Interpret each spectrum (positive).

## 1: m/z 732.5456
≤ 15 %: 118.0917 257.2408 134.0906 482.8606 716.5233 258.2483 59.0476 309.1927 [C17H27NO4+•] 131.0702 [C6H11O3+] 161.1133 86.1030 302.2741 224.1440 [C16H18N+] 310.1956 175.0997 [C11H13NO+•] 169.1950 [C12H25+] 354.2209 304.1662 [C18H24O4+•] 113.1310 71.0855 [C5H11+] 97.0996 162.1197 715.4787 609.4509 672.5020 628.4707 547.3422 717.5265 441.2655. 15–50 %: 89.0589 [C4H9O2+] 715.5186 [C36H75O13+ loss of NH3] 301.2709 133.0849 [C6H13O3+] 73.0646 [C4H9O+] 177.1106. > 50 %: 732.5458 [C36H78NO13+ precursor].
ID: C36H78NO13+; most likely C36H74O13 as [M+NH4]+. No structure assigned. Likely class: Organooxygen compounds. Estimated probability 0.76. Retention time: 10.7 min.
Structure candidates for C36H74O13 [M+NH4]+, most likely first: 0.39 CCCCCCCCCCCCOCCOCCOCCOCCOCCOCCOCCOCCOCCOCCOCCOCCO | 0.61 something else

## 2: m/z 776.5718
≤ 15 %: 198.1680 117.0894 69.0698 [C5H9+] 85.1001 [C6H13+] 59.0504 58.0737 99.1170 [C7H15+] 86.0957 97.0625 59.0753 615.7905 72.0883 90.0614 64.9763 760.0447 123.0530 130.9782 467.2743. 15–50 %: 73.0647 [C4H9O+] 71.0858 [C5H11+] 133.0842 73.0279 [C3H5O2+]. > 50 %: 89.0595 [C4H9O2+] 57.0702 [C4H9+].
ID: C38H82NO14+; most likely C38H78O14 as [M+NH4]+. No structure assigned. Likely class: Organooxygen compounds. Estimated probability 0.89. Retention time: 10.6 min.
Structure candidates for C38H78O14 [M+NH4]+, most likely first: 0.47 CCCCCCCCCCCCOCCOCCOCCOCCOCCOCCOCCOCCOCCOCCOCCOCCOCCO | 0.53 something else

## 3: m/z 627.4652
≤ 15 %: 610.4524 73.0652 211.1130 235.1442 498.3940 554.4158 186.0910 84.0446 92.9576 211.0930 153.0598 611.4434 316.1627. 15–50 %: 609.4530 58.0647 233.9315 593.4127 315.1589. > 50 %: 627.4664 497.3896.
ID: Mass differences fit H2O to 609.4530. Low-mass fragments fit 84.0446 C4H6NO+, 73.0652 C4H9O+, 58.0647 C3H8N+. Retention time: 10.6 min.

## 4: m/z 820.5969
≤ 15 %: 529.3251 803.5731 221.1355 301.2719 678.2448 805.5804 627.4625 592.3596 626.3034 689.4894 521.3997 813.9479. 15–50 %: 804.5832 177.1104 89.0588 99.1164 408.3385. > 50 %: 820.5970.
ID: Best ion formula, uncertain: C40H86NO15+. A better scan would help confirm this. Retention time: 10.6 min.

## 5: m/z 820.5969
≤ 15 %: 257.2492 133.0857 [C6H13O3+] 135.1006 [C6H15O3+] 803.5679 [C40H83O15+ loss of NH3] 302.6950 57.0700 [C4H9+] 73.0654 [C4H9O+] 353.2159 [C16H33O8+] 179.1281 [C8H19O4+] 89.0597 [C4H9O2+] 363.1108 [C11H23O13+] 739.3790 804.5844 117.0903 [C6H13O2+] 221.1416 [C13H19NO2+•] 544.5276 [C33H70NO4+] 804.1907 781.9494 483.8715 689.4800 [C37H69O11+] 803.4510 587.0724 806.5730 805.5907 817.6686 442.2671 803.6193 397.2340 716.1118. 15–50 %: 301.2730 [C18H37O3+] 177.1104. > 50 %: 820.5955 [C40H86NO15+ precursor].
ID: Best ion formula, uncertain: C40H86NO15+. Estimated probability 0.75. Retention time: 10.6 min.

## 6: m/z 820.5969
≤ 15 %: 199.1396 59.0508 58.0662 117.0903 [C6H13O2+] 115.0726 133.0830 87.0432 [C4H7O2+] 120.0828 496.2917 59.0633 385.2016 90.0646 734.3884 69.0349. 15–50 %: 73.0646 [C4H9O+] 71.0858 [C5H11+]. > 50 %: 89.0592 [C4H9O2+] 57.0698 [C4H9+].
ID: Best ion formula, uncertain: C40H86NO15+. Estimated probability 0.69. Retention time: 10.6 min.
Structure candidates for C40H82O15 [M+NH4]+, most likely first: 0.36 CCCCCCCCCCCCOCCOCCOCCOCCOCCOCCOCCOCCOCCOCCOCCOCCOCCOCCO | 0.03 CCCCCCCCCCOCCOCCOCCOCCOCCOCCOCCOCCOCCOCCOCCOCCOCCOCCOCC (in silico) | 0.61 something else

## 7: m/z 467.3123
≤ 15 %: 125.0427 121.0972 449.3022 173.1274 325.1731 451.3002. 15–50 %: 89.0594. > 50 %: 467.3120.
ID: [M+H]+ of C23H47O7P; a weak lead is CCCCCCCCCCCCCCCCCCOCC(COP(=O)(O)C(=O)O)OC or something close to it. Retention time: 10.6 min.

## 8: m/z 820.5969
≤ 15 %: 59.0510 498.1243 600.5022 255.1915 464.8765 406.2562 266.1129 541.3643 96.0441 154.1906. 15–50 %: 87.0436 [C4H7O2+] 80.0534 73.0640 [C4H9O+] 161.1308 85.1022. > 50 %: 89.0600 [C4H9O2+] 57.0696 [C4H9+].
ID: [M+NH4]+ of C40H82O15; a weak lead is CCCCCCOCCOCCOCCOCCOCCOCCOCCOCCOCCOCCOCCOCCOCCOCCOCCCCCC or something close to it. Estimated probability 0.51. Retention time: 10.6 min.
Structure candidates for C40H82O15 [M+NH4]+, most likely first: 0.30 CCCCCCCCCCCCOCCOCCOCCOCCOCCOCCOCCOCCOCCOCCOCCOCCOCCOCCO | 0.16 CCCCCCOCCOCCOCCOCCOCCOCCOCCOCCOCCOCCOCCOCCOCCOCCOCCCCCC | 0.54 something else

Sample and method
Listed for the study as a whole: Tolypocladium inflatum, Tolypocladium geodes, Tolypocladium cylindrosporum, Tolypocladium tundrense
Acquired on: 6545 Q-TOF LC/MS
Preparation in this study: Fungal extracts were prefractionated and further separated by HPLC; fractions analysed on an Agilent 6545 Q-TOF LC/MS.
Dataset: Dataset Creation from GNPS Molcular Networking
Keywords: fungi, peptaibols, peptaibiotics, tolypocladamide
